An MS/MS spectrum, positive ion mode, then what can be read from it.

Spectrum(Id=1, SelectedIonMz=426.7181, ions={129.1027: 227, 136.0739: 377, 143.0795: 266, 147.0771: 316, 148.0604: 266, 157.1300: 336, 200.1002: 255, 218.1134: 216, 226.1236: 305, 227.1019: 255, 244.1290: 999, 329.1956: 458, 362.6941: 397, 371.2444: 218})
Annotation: Small ions: 129.1027 C6H13N2O+. Formula: undetermined. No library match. Observed at 2.6 min.

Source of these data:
Organism listed for the study: Homo sapiens
Mass spectrometer: maXis
Preparation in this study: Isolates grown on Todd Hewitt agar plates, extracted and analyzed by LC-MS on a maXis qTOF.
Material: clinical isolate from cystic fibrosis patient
Medium: Todd Hewitt agar
Project: CF Strains Todd Hewitt Agar
MassIVE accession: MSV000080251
